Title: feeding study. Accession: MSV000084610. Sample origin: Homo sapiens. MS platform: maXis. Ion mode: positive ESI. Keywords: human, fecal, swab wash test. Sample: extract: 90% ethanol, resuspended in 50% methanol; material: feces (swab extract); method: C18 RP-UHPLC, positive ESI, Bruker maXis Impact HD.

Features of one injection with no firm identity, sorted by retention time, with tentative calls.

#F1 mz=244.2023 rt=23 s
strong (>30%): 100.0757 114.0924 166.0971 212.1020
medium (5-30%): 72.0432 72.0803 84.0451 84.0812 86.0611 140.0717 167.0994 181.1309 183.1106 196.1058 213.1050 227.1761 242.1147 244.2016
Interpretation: Ion formula C12H26N3O2+; adduct and structure open. Some main peaks are unassigned, so the spectrum may be mixed.

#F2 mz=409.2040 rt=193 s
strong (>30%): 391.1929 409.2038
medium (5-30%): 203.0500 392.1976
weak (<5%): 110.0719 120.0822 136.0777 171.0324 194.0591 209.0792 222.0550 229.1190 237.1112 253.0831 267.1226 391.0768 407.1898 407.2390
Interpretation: Ion formula probably C19H29N4O6+. A better scan would help confirm this.

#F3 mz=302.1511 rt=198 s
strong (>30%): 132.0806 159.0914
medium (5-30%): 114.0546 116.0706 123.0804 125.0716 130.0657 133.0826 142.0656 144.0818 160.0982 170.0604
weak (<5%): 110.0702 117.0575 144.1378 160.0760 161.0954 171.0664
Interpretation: [M+H]+ of C16H19N3O3; probably trp-pro, NC(Cc1c[nH]c2ccccc12)C(=O)N1CCCC1C(=O)O or a near isomer. Class: Carboxylic acids and derivatives.
Ranked candidates for C16H19N3O3 [M+H]+: 84% trp-pro, NC(Cc1c[nH]c2ccccc12)C(=O)N1CCCC1C(=O)O; 16% none of these
Peak assignments: 170.0604 = C11H8NO+ (C5H12N2O2 lost); 160.0982 = C7H14NO3+ (C9H6N2 lost); 159.0914 = C10H11N2+ (C6H9NO3 lost); 144.0818 = C10H10N+ (C6H10N2O3 lost); 142.0656 = C10H8N+ (C6H12N2O3 lost); 132.0806 = C9H10N+ (C7H10N2O3 lost); 130.0657 = C9H8N+ (C7H12N2O3 lost); 125.0716 = C6H9N2O+ (C10H11NO2 lost); 123.0804 = C8H11O+ (C8H9N3O2 lost); 116.0706 = C5H10NO2+ (C11H10N2O lost); 114.0546 = C5H8NO2+ (C11H12N2O lost)

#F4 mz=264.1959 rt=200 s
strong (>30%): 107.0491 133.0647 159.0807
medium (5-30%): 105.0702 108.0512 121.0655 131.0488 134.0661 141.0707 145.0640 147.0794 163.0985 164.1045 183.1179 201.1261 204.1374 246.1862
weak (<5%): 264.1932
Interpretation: [M+H]+ of C16H25NO2, probably Desvenlafaxine, CN(C)CC(c1ccc(O)cc1)C1(O)CCCCC1. Class: Organooxygen compounds.
Ranked candidates for C16H25NO2 [M+H]+: 85% Desvenlafaxine, CN(C)CC(c1ccc(O)cc1)C1(O)CCCCC1; 15% none of these
Peak assignments: 264.1932 = precursor; 246.1862 = C16H24NO+ (H2O lost); 204.1374 = C13H18NO+ (C3H8O lost); 201.1261 = C14H17O+ (C2H9NO lost); 183.1179 = C14H15+ (C2H11NO2 lost); 147.0794 = C10H11O+ (C6H15NO lost); 145.0640 = C10H9O+ (C6H17NO lost); 141.0707 = C11H9+ (C5H17NO2 lost); 133.0647 = C9H9O+ (C7H17NO lost); 131.0488 = C9H7O+ (C7H19NO lost); 121.0655 = C8H9O+ (C8H17NO lost); 107.0491 = C7H7O+ (C9H19NO lost); 105.0702 = C8H9+ (C8H17NO2 lost)

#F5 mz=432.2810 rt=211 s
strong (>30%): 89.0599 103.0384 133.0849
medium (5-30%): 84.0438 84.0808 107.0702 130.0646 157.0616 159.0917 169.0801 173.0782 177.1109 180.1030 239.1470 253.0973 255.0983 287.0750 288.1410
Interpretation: [M+NH4]+ of C18H38O10; best candidate, uncertain: Nonaethylene glycol, OCCOCCOCCOCCOCCOCCOCCOCCOCCO. Another ion of the same compound would help confirm this.
Peak assignments: 239.1470 = C10H23O6+ (C8H19NO4 lost); 180.1030 = C10H14NO2+; 177.1109 = C8H17O4+; 133.0849 = C6H13O3+; 107.0702 = C4H11O3+; 103.0384 = C4H7O3+; 89.0599 = C4H9O2+

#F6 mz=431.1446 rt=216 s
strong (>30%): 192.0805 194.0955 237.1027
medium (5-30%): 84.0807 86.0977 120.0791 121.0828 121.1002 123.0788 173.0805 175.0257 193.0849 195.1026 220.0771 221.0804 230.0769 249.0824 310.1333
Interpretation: Ion formula probably C21H23N2O8+.
Ranked candidates for C21H22N2O8 [M+H]+: 48% NC(=O)N1c2ccccc2CC(OC2OC(C(=O)O)C(O)C(O)C2O)c2ccccc21; 52% none of these
Peak assignments: 237.1027 = C15H13N2O+ (C6H10O7 lost); 220.0771 = C15H10NO+; 195.1026 = C11H15O3+; 194.0955 = C14H12N+; 192.0805 = C14H10N+; 173.0805 = C8H13O4+; 123.0788 = C8H11O+; 121.1002 = C9H13+; 120.0791 = C8H10N+; 86.0977 = C5H12N+; 84.0807 = C5H10N+

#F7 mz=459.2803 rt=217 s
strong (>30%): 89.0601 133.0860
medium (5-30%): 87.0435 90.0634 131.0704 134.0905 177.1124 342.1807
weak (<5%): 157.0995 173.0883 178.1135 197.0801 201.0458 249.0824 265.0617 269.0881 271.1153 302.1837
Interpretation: [M+H]+ of C20H42O11, probably decaethylene glycol, OCCOCCOCCOCCOCCOCCOCCOCCOCCOCCO. Class: Organooxygen compounds.
Ranked candidates for C20H42O11 [M+H]+: 88% decaethylene glycol, OCCOCCOCCOCCOCCOCCOCCOCCOCCOCCO; 12% none of these
Peak assignments: 177.1124 = C8H17O4+; 133.0860 = C6H13O3+; 131.0704 = C6H11O3+; 89.0601 = C4H9O2+; 87.0435 = C4H7O2+

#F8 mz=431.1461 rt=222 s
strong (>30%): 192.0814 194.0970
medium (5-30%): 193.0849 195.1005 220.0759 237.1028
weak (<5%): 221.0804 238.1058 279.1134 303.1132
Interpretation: Tentatively NC(=O)N1c2ccccc2CC(OC2OC(C(=O)O)C(O)C(O)C2O)c2ccccc21 or a related isomer (C21H22N2O8, [M+H]+). A better scan would help confirm this.
Ranked candidates for C21H22N2O8 [M+H]+: 58% NC(=O)N1c2ccccc2CC(OC2OC(C(=O)O)C(O)C(O)C2O)c2ccccc21; 42% none of these
Peak assignments: 237.1028 = C15H13N2O+ (C6H10O7 lost); 220.0759 = C15H10NO+; 194.0970 = C14H12N+; 192.0814 = C14H10N+

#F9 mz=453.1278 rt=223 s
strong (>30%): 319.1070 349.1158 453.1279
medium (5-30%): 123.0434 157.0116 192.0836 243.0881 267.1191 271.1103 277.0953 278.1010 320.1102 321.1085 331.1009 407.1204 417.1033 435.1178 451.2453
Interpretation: Ion formula probably C21H22N2NaO8+. Another ion of the same compound would help confirm this.
Peak assignments: 453.1279 = precursor; 435.1178 = C21H20N2NaO7+ (H2O lost); 407.1204 = C20H20N2NaO6+ (CH2O2 lost); 277.0953 = C15H14N2NaO2+ (C6H8O6 lost)

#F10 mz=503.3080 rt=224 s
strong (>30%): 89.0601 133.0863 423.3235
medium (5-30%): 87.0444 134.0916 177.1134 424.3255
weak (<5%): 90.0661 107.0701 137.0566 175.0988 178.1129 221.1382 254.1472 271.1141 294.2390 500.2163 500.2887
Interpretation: [M+H]+ of C22H46O12, probably undecaethylene glycol, OCCOCCOCCOCCOCCOCCOCCOCCOCCOCCOCCO. Class: Organooxygen compounds.
Ranked candidates for C22H46O12 [M+H]+: 82% undecaethylene glycol, OCCOCCOCCOCCOCCOCCOCCOCCOCCOCCOCCO; 18% none of these
Peak assignments: 177.1134 = C8H17O4+; 133.0863 = C6H13O3+; 89.0601 = C4H9O2+; 87.0444 = C4H7O2+

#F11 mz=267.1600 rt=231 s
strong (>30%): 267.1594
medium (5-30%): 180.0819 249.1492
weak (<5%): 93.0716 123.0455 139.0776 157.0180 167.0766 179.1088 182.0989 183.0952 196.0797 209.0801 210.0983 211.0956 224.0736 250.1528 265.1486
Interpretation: Ion formula probably C15H23O4+.

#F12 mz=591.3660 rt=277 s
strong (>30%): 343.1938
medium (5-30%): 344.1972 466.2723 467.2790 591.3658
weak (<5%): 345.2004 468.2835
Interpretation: Formula candidates: C30H56O9P+ (100% of fragment height).

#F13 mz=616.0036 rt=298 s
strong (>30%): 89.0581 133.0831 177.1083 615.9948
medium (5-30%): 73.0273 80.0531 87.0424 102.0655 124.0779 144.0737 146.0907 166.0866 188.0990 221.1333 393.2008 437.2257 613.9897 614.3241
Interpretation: Small ions: 89.0581 C4H9O2+, 87.0424 C4H7O2+, 73.0273 C3H5O2+. Often a marker: 89.0581 (polyethylene glycol unit); isomers are possible.

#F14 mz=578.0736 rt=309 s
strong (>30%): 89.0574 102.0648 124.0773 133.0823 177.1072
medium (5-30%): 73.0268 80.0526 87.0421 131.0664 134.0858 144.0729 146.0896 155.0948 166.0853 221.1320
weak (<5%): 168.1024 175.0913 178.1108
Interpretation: Small ions: 124.0773 C7H10NO+, 102.0648 C3H8N3O+, 73.0268 C3H5O2+.

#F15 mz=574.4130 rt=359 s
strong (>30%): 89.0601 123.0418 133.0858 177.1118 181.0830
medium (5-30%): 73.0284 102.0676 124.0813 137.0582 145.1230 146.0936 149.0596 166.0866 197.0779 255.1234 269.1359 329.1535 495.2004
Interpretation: Ion formula probably C27H60NO11+. This spectrum alone may not be enough to confirm it.
Peak assignments: 269.1359 = C14H21O5+; 255.1234 = C13H19O5+; 177.1118 = C8H17O4+; 166.0866 = C9H12NO2+; 149.0596 = C9H9O2+; 145.1230 = C8H17O2+; 137.0582 = C8H9O2+; 133.0858 = C6H13O3+; 89.0601 = C4H9O2+; 73.0284 = C3H5O2+

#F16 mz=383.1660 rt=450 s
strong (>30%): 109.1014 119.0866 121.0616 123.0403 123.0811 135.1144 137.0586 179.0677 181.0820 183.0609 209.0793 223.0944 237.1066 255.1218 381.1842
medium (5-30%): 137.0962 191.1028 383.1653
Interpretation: Ion formula probably C19H27O8+. A better scan would help confirm this.
Peak assignments: 255.1218 = C13H19O5+ (C6H8O3 lost); 223.0944 = C12H15O4+ (C7H12O4 lost); 209.0793 = C11H13O4+ (C8H14O4 lost); 137.0962 = C9H13O+; 137.0586 = C8H9O2+; 123.0811 = C8H11O+; 119.0866 = C9H11+; 109.1014 = C8H13+

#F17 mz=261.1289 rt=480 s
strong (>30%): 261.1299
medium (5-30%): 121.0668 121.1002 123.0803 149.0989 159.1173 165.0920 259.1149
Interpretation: Ion formula C19H17O+; adduct and structure open. A better scan would help confirm this.

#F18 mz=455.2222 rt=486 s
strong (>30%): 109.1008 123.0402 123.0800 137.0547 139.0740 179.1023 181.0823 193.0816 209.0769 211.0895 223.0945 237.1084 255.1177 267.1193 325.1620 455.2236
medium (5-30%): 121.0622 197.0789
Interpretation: Likely formula C21H36O9 ([M+Na]+, ion C21H36NaO9+). A better scan would help confirm this.
Peak assignments: 455.2236 = precursor; 267.1193 = C12H20NaO5+ (C9H16O4 lost); 237.1084 = C11H18NaO4+; 209.0769 = C9H14NaO4+; 193.0816 = C9H14NaO3+; 181.0823 = C8H14NaO3+; 123.0800 = C8H11O+; 123.0402 = C5H8NaO2+; 121.0622 = C6H10NaO+; 109.1008 = C8H13+

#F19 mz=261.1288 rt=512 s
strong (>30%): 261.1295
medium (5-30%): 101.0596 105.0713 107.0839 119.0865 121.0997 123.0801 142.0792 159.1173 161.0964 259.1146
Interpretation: Ion formula probably C19H17O+. A better scan would help confirm this.
Peak assignments: 261.1295 = precursor; 161.0964 = C11H13O+ (C8H4 lost); 123.0801 = C8H11O+ (C11H6 lost); 119.0865 = C9H11+ (C10H6O lost); 107.0839 = C8H11+ (C11H6O lost); 105.0713 = C8H9+ (C11H8O lost)

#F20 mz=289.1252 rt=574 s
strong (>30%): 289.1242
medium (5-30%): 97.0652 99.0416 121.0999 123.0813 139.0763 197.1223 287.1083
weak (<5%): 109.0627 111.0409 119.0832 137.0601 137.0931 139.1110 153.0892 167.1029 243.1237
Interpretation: Mass differences fit C6H12O6 to 109.0627. Formula candidates: C11H22NaO7+ (89% of fragment height).

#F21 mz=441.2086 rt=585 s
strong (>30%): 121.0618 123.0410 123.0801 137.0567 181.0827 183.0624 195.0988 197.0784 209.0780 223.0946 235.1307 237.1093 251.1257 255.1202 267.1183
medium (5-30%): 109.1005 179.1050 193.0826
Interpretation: No confident match or formula.

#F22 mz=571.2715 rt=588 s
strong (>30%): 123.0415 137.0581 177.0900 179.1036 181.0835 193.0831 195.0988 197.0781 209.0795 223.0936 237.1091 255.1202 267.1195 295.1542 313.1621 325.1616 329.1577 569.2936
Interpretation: Formula candidates: C26H44NaO12+ (96% of fragment height).

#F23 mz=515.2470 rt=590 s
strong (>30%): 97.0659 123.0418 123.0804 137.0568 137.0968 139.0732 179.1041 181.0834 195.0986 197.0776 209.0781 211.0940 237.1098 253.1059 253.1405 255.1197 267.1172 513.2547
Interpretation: Ion formula probably C21H35N6O9+. This spectrum alone may not be enough to confirm it.
Peak assignments: 137.0968 = C9H13O+; 123.0804 = C8H11O+; 97.0659 = C6H9O+

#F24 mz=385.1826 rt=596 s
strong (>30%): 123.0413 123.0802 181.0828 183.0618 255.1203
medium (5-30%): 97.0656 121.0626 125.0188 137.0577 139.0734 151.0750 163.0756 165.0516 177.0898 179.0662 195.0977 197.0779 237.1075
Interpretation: Formula candidates: C17H30NaO8+ (96% of fragment height).

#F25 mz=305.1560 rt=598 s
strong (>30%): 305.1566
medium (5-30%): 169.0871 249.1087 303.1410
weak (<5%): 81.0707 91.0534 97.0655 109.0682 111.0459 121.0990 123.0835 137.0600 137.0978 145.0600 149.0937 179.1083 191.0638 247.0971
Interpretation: Small ions: 137.0978 C9H13O+, 81.0707 C6H9+.
